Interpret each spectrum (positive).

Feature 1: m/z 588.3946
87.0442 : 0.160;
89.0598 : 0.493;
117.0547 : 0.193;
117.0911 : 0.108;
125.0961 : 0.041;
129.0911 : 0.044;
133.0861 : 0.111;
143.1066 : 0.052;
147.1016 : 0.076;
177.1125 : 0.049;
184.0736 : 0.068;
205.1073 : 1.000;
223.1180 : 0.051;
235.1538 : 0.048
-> Fragments with one fitting formula: 147.1016 C7H15O3+, 143.1066 C8H15O2+, 133.0861 C6H13O3+, 117.0911 C6H13O2+, 117.0547 C5H9O3+, 89.0598 C4H9O2+, 87.0442 C4H7O2+. Commonly read as 89.0598 (polyethylene glycol unit), though other structures fit. No formula scored well. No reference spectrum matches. tR 4.4 min.

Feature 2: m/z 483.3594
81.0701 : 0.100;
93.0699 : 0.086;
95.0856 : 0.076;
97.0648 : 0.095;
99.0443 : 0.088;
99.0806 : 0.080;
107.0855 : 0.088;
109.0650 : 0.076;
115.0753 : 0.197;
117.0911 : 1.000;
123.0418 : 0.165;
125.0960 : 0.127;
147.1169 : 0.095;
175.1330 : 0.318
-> Fragments with one fitting formula: 147.1169 C11H15+, 125.0960 C8H13O+, 117.0911 C6H13O2+, 115.0753 C6H11O2+, 109.0650 C7H9O+, 107.0855 C8H11+, 99.0806 C6H11O+, 99.0443 C5H7O2+, 97.0648 C6H9O+, 95.0856 C7H11+, 93.0699 C7H9+, 81.0701 C6H9+. Tentative formulas, best first: C30H47N2O3+ 0.50; C28H52O4P+ 0.11. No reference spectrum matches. tR 4.4 min.

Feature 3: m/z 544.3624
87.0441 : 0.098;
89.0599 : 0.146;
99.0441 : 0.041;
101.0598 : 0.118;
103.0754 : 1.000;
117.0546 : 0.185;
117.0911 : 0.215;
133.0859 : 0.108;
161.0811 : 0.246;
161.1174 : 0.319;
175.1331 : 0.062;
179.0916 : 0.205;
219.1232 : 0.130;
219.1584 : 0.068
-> Fragments with one fitting formula: 161.1174 C8H17O3+, 161.0811 C7H13O4+, 133.0859 C6H13O3+, 117.0911 C6H13O2+, 117.0546 C5H9O3+, 103.0754 C5H11O2+, 101.0598 C5H9O2+, 89.0599 C4H9O2+, 87.0441 C4H7O2+. Tentative formulas, best first: C25H55NO9P+ 0.08. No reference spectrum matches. tR 4.4 min.

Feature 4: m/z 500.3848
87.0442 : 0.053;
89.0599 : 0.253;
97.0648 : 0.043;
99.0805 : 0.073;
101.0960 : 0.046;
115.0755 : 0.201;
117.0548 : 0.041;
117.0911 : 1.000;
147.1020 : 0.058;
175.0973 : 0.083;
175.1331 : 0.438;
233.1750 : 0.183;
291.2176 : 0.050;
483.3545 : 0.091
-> Fragments with one fitting formula: 147.1020 C7H15O3+, 117.0911 C6H13O2+, 115.0755 C6H11O2+, 99.0805 C6H11O+, 89.0599 C4H9O2+, 87.0442 C4H7O2+. Commonly read as 89.0599 (polyethylene glycol unit), though other structures fit. No formula scored well. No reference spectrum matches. tR 4.4 min.

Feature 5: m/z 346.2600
81.0701 : 0.130 "C6H9+";
91.0543 : 0.148 "C7H7+";
93.0701 : 0.127 "C7H9+";
95.0856 : 0.117 "C7H11+";
109.0649 : 0.087 "C7H9O+";
109.1012 : 0.090 "C8H13+";
119.0856 : 1.000 "C9H11+";
121.1016 : 0.107 "C9H13+";
125.0965 : 0.097 "C8H13O+";
160.1205 : 0.084;
226.2160 : 0.194 "C14H28NO+";
293.2103 : 0.117;
314.1103 : 0.094;
328.2650 : 0.330
-> Ion formula probably C18H36NO5+. Another ion of the same compound would help confirm this. tR 4.4 min.

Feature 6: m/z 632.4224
87.0442 : 0.327 "C4H7O2+";
89.0598 : 0.996 "C4H9O2+";
117.0548 : 0.328 "C5H9O3+";
117.0910 : 0.155 "C6H13O2+";
131.0703 : 0.065 "C6H11O3+";
133.0860 : 1.000 "C6H13O3+";
161.0810 : 0.249 "C7H13O4+";
175.1332 : 0.058 "C9H19O3+";
177.1125 : 0.072 "C8H17O4+";
191.1275 : 0.103 "C9H19O4+";
205.1073 : 0.443 "C9H17O5+";
249.1336 : 0.361 "C11H21O6+";
267.1436 : 0.073 "C11H23O7+";
279.1812 : 0.084 "C13H27O6+"
-> Ion formula probably C29H62NO13+. tR 4.4 min.

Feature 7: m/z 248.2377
91.0543 : 0.708 "C7H7+";
156.1749 : 0.366 "C10H22N+ (C7H8 lost)";
248.2376 : 1.000 "C17H30N+ (precursor)"
-> Tentatively Benzyl-dimethyl-octylammonium, CCCCCCCC[N+](C)(C)Cc1ccccc1 (C17H30N, [M]+). tR 4.4 min.
Possible structures for C17H30N [M]+ (probability): Benzyl-dimethyl-octylammonium, CCCCCCCC[N+](C)(C)Cc1ccccc1, p=64%; none of these, p=36%

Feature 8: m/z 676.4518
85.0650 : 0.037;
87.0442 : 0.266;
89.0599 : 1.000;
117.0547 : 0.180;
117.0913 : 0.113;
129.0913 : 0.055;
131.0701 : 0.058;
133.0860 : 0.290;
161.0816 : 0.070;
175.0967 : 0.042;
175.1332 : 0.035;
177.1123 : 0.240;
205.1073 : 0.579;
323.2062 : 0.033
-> Fragments with one fitting formula: 133.0860 C6H13O3+, 131.0701 C6H11O3+, 129.0913 C7H13O2+, 117.0913 C6H13O2+, 117.0547 C5H9O3+, 89.0599 C4H9O2+, 87.0442 C4H7O2+. Commonly read as 133.0860 (polyethylene glycol unit), 89.0599 (polyethylene glycol unit), though other structures fit. Tentative formulas, best first: C35H63N3NaO8+ 0.10. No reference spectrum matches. tR 4.4 min.

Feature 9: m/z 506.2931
80.0547 : 0.331;
89.0598 : 0.422 "C4H9O2+";
102.0677 : 0.399;
124.0808 : 0.289;
125.0963 : 0.313 "C8H13O+";
133.0861 : 0.238 "C6H13O3+";
163.1118 : 0.259 "C11H15O+";
181.1223 : 0.250 "C11H17O2+";
191.1065 : 0.250 "C12H15O2+";
227.1281 : 1.000 "C12H19O4+";
245.1385 : 0.283 "C12H21O5+";
283.1542 : 0.287;
453.2488 : 0.257;
471.2595 : 0.283
-> Ion formula probably C22H45NNaO10+. Another ion of the same compound would help confirm this. tR 4.5 min.

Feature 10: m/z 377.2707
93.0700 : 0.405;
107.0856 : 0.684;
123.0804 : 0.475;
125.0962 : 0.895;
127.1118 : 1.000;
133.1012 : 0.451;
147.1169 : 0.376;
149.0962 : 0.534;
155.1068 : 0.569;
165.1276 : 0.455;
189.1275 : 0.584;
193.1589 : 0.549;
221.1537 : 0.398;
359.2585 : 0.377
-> Fragments with one fitting formula: 165.1276 C11H17O+, 155.1068 C9H15O2+, 149.0962 C10H13O+, 147.1169 C11H15+, 133.1012 C10H13+, 127.1118 C8H15O+, 125.0962 C8H13O+, 123.0804 C8H11O+, 107.0856 C8H11+, 93.0700 C7H9+. No formula scored well. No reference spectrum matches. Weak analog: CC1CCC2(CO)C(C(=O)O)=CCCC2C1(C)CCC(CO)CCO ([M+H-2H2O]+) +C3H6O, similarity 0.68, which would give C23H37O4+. tR 4.5 min.

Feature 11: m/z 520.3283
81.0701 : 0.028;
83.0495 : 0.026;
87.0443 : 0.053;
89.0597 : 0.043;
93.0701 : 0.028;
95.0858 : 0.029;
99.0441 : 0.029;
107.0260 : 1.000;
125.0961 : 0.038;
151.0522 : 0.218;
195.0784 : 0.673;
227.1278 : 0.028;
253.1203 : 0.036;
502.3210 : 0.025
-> Ion formula probably C29H46NO7+. The call may need more than this one scan. Some main peaks are unassigned, so the spectrum may be mixed. tR 4.5 min.

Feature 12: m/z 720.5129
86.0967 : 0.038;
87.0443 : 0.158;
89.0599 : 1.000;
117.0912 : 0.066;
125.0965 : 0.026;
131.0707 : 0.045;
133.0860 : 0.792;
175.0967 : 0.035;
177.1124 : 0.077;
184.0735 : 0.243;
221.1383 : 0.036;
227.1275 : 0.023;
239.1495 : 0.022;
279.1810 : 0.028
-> Fragments with one fitting formula: 133.0860 C6H13O3+, 117.0912 C6H13O2+, 89.0599 C4H9O2+, 87.0443 C4H7O2+. Commonly read as 133.0860 (polyethylene glycol unit), 89.0599 (polyethylene glycol unit), though other structures fit. No formula scored well. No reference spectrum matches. tR 4.5 min.

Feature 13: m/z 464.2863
81.0702 : 0.106 "C6H9+";
89.0599 : 0.148 "C4H9O2+";
97.1014 : 0.122 "C7H13+";
105.0335 : 0.170 "C7H5O+";
107.0856 : 0.113 "C8H11+";
125.0964 : 0.205 "C8H13O+";
149.0236 : 0.477 "C8H5O3+";
149.0599 : 1.000 "C9H9O2+";
193.0862 : 0.141 "C11H13O3+";
203.1280 : 0.115 "C10H19O4+";
227.1276 : 0.161 "C12H19O4+";
241.1433 : 0.211 "C13H21O4+";
245.1385 : 0.110 "C12H21O5+";
429.2501 : 0.224 "C22H37O8+ (H2O + NH3 lost)"
-> Ion formula probably C22H42NO9+. tR 4.6 min.

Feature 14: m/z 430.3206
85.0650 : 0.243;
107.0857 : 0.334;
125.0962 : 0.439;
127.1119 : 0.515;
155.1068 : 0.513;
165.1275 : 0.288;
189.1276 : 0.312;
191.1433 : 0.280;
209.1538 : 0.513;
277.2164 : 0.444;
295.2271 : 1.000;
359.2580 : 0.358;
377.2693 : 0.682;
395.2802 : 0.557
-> Fragments with one fitting formula: 165.1275 C11H17O+, 155.1068 C9H15O2+, 127.1119 C8H15O+, 125.0962 C8H13O+, 107.0857 C8H11+, 85.0650 C5H9O+. No formula scored well. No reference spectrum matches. tR 4.6 min.

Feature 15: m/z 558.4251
87.0442 : 0.035;
89.0598 : 0.037;
97.0648 : 0.037;
99.0805 : 0.062 "C6H11O+";
101.0963 : 0.036;
107.0856 : 0.034;
115.0756 : 0.121 "C6H11O2+";
117.0547 : 0.030;
117.0911 : 1.000 "C6H13O2+";
125.0964 : 0.042 "C8H13O+";
175.0976 : 0.051 "C8H15O4+";
175.1331 : 0.372 "C9H19O3+";
233.1749 : 0.126 "C12H25O4+";
541.3981 : 0.039
-> Tentatively PPG (9), CC(O)COC(C)COC(C)COC(C)COC(C)COC(C)COC(C)COC(C)COC(C)CO (C27H56O10, [M+NH4]+). tR 4.6 min.
Possible structures for C27H56O10 [M+NH4]+ (probability): PPG (9), CC(O)COC(C)COC(C)COC(C)COC(C)COC(C)COC(C)COC(C)COC(C)CO, p=65%; none of these, p=35%

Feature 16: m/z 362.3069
91.0544 : 0.158 "C7H7+";
95.0856 : 0.025;
97.0649 : 0.097 "C6H9O+";
109.1013 : 0.023;
117.0700 : 0.042 "C9H9+";
119.0857 : 1.000 "C9H11+";
133.0649 : 0.038;
135.0805 : 0.033;
183.1747 : 0.065 "C12H23O+";
209.1904 : 0.052 "C14H25O+";
226.2175 : 0.024;
270.2426 : 0.036;
344.2787 : 0.024;
362.3061 : 0.632 "C23H40NO2+ (precursor)"
-> Ion formula probably C23H40NO2+. tR 4.6 min.

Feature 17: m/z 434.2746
81.0702 : 0.081 "C6H9+";
83.0858 : 0.104 "C6H11+";
97.1014 : 0.319 "C7H13+";
107.0858 : 0.109 "C8H11+";
109.1014 : 0.511 "C8H13+";
119.0857 : 0.078 "C9H11+";
125.0963 : 0.503 "C8H13O+";
171.1019 : 0.112 "C9H15O3+";
173.1176 : 0.170 "C9H17O3+";
189.1124 : 0.492 "C9H17O4+";
227.1283 : 1.000 "C12H19O4+";
229.1439 : 0.320 "C12H21O4+";
245.1387 : 0.350 "C12H21O5+";
399.2385 : 0.789 "C21H35O7+ (H2O + NH3 lost)"
-> Ion C21H40NO8+, likely [M+NH4]+ of C21H36O8; structure open. tR 4.7 min.

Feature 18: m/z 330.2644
81.0701 : 0.131 "C6H9+";
91.0543 : 0.229 "C7H7+";
95.0858 : 0.188 "C7H11+";
105.0702 : 0.059 "C8H9+";
107.0859 : 0.059 "C8H11+";
109.1012 : 0.107 "C8H13+";
112.0758 : 0.052;
119.0856 : 1.000 "C9H11+";
123.0803 : 0.059 "C8H11O+";
147.1173 : 0.060 "C11H15+";
177.1633 : 0.053 "C13H21+";
210.2217 : 0.072 "C14H28N+";
238.2530 : 0.079 "C16H32N+ (C2H4O4 lost)";
295.1912 : 0.049
-> Ion C18H36NO4+, likely [M+NH4]+ of C18H32O4; structure open. tR 4.7 min.

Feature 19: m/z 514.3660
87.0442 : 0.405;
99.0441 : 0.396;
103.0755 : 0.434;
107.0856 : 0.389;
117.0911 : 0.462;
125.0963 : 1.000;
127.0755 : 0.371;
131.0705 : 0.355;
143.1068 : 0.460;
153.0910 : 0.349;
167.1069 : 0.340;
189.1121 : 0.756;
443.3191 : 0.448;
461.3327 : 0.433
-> Fragments with one fitting formula: 143.1068 C8H15O2+, 131.0705 C6H11O3+, 127.0755 C7H11O2+, 125.0963 C8H13O+, 117.0911 C6H13O2+, 107.0856 C8H11+, 103.0755 C5H11O2+, 99.0441 C5H7O2+, 87.0442 C4H7O2+. No formula scored well. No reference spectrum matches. tR 4.7 min.

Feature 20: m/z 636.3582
81.0702 : 0.152 "C6H9+";
95.0856 : 0.170 "C7H11+";
97.1014 : 0.432 "C7H13+";
107.0858 : 0.178 "C8H11+";
123.0806 : 0.311 "C8H11O+";
125.0963 : 0.707 "C8H13O+";
151.0755 : 0.353 "C9H11O2+";
189.1123 : 0.622 "C9H17O4+";
227.1282 : 1.000 "C12H19O4+";
245.1386 : 0.264 "C12H21O5+";
397.2222 : 0.161 "C21H33O7+";
413.2170 : 0.282 "C21H33O8+";
415.2333 : 0.259 "C21H35O8+";
583.3103 : 0.167 "C30H47O11+ (2 H2O + NH3 lost)"
-> Ion formula probably C30H54NO13+. tR 4.7 min.

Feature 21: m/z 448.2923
81.0702 : 0.180 "C6H9+";
83.0494 : 0.146 "C5H7O+";
83.0858 : 0.123 "C6H11+";
97.1014 : 0.293 "C7H13+";
107.0857 : 0.140 "C8H11+";
123.1170 : 0.372 "C9H15+";
125.0963 : 0.424 "C8H13O+";
133.1014 : 0.150 "C10H13+";
187.1331 : 0.236 "C10H19O3+";
189.1124 : 0.413 "C9H17O4+";
227.1282 : 1.000 "C12H19O4+";
243.1595 : 0.211 "C13H23O4+";
245.1387 : 0.370 "C12H21O5+";
413.2542 : 0.673 "C22H37O7+ (H2O + NH3 lost)"
-> Ion formula probably C22H42NO8+. tR 4.7 min.

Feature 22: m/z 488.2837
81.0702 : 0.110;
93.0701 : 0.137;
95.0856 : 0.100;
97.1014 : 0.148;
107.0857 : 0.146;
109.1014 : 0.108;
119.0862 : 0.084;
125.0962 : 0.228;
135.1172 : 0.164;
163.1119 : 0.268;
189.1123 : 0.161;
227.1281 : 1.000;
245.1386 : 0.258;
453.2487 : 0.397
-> Fragments with one fitting formula: 163.1119 C11H15O+, 135.1172 C10H15+, 125.0962 C8H13O+, 119.0862 C9H11+, 109.1014 C8H13+, 107.0857 C8H11+, 97.1014 C7H13+, 95.0856 C7H11+, 93.0701 C7H9+, 81.0702 C6H9+. No formula scored well. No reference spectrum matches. tR 4.8 min.

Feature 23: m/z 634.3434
93.0700 : 0.136 "C7H9+";
97.1013 : 0.283 "C7H13+";
111.0807 : 0.160 "C7H11O+";
125.0963 : 0.459 "C8H13O+";
139.0755 : 0.693 "C8H11O2+";
167.0705 : 0.285 "C9H11O3+";
189.1124 : 0.416 "C9H17O4+";
227.1281 : 1.000 "C12H19O4+";
245.1389 : 0.197 "C12H21O5+";
397.2233 : 0.179 "C21H33O7+";
411.2006 : 0.292 "C21H31O8+";
415.2333 : 0.285 "C21H35O8+";
429.2085 : 0.134;
581.2927 : 0.228
-> Ion formula probably C30H52NO13+. tR 4.8 min.

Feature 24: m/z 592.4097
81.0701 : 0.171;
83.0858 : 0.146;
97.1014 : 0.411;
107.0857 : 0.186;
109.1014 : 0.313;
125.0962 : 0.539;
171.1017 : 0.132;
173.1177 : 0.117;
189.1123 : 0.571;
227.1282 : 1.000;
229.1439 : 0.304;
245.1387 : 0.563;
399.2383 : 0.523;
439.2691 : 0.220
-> Fragments with one fitting formula: 173.1177 C9H17O3+, 171.1017 C9H15O3+, 125.0962 C8H13O+, 109.1014 C8H13+, 107.0857 C8H11+, 97.1014 C7H13+, 83.0858 C6H11+, 81.0701 C6H9+. Tentative formulas, best first: C34H55N3NaO4+ 0.08. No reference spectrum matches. tR 4.8 min.

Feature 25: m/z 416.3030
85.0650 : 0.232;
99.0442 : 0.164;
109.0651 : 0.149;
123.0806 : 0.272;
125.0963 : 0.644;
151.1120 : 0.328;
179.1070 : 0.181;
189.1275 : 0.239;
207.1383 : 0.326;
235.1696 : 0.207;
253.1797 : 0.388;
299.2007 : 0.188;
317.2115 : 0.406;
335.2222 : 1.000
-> Fragments with one fitting formula: 151.1120 C10H15O+, 125.0963 C8H13O+, 123.0806 C8H11O+, 109.0651 C7H9O+, 99.0442 C5H7O2+, 85.0650 C5H9O+. No formula scored well. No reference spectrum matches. tR 4.8 min.

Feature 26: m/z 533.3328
83.0857 : 0.690 "C6H11+";
97.1013 : 0.755 "C7H13+";
107.0856 : 0.294 "C8H11+";
111.0806 : 0.360 "C7H11O+";
125.0963 : 1.000 "C8H13O+";
129.0911 : 0.262 "C7H13O2+";
175.0969 : 0.281 "C8H15O4+";
189.1124 : 0.594 "C9H17O4+";
217.1437 : 0.289 "C11H21O4+";
227.1279 : 0.261 "C12H19O4+";
245.1386 : 0.310 "C12H21O5+";
355.2120 : 0.222 "C19H31O6+";
373.2231 : 0.375 "C19H33O7+";
387.2385 : 0.288 "C20H35O7+"
-> Ion formula probably C27H49O10+. tR 4.8 min.

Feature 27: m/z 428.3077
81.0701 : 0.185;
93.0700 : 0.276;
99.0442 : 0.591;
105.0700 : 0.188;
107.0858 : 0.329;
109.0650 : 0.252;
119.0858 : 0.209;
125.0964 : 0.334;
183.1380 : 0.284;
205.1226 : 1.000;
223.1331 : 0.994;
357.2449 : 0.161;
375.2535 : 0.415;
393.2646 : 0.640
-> Fragments with one fitting formula: 125.0964 C8H13O+, 119.0858 C9H11+, 109.0650 C7H9O+, 107.0858 C8H11+, 105.0700 C8H9+, 99.0442 C5H7O2+, 93.0700 C7H9+, 81.0701 C6H9+. No formula scored well. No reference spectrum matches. tR 4.9 min.

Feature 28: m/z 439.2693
79.0545 : 0.302 "C6H7+";
81.0701 : 0.741 "C6H9+";
83.0858 : 0.374 "C6H11+";
93.0700 : 0.473 "C7H9+";
95.0857 : 0.251 "C7H11+";
97.1013 : 0.873 "C7H13+";
107.0857 : 0.560 "C8H11+";
121.1013 : 0.268 "C9H13+";
125.0962 : 1.000 "C8H13O+";
133.1012 : 0.266 "C10H13+";
149.1327 : 0.275 "C11H17+";
189.1124 : 0.551 "C9H17O4+";
227.1277 : 0.317 "C12H19O4+";
439.2701 : 0.971 "C24H39O7+ (precursor)"
-> Ion formula probably C24H39O7+. tR 4.9 min.

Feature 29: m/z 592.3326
83.0858 : 0.156 "C6H11+";
97.1013 : 0.262 "C7H13+";
125.0962 : 0.385 "C8H13O+";
143.0704 : 0.163 "C7H11O3+";
153.0912 : 0.112 "C9H13O2+";
171.1018 : 0.114 "C9H15O3+";
189.1123 : 0.369 "C9H17O4+";
199.0966 : 0.140 "C10H15O4+";
213.1124 : 0.146 "C11H17O4+";
227.1282 : 1.000 "C12H19O4+";
245.1384 : 0.155 "C12H21O5+";
387.2015 : 0.230 "C19H31O8+";
415.2331 : 0.125 "C21H35O8+";
539.2849 : 0.125 "C28H43O10+ (2 H2O + NH3 lost)"
-> Ion formula probably C28H50NO12+. tR 4.9 min.

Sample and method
Source given for the study: Homo sapiens
Mass spectrometer: Q Exactive
This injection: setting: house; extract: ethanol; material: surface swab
Study: Homechem LCMS data
Accession: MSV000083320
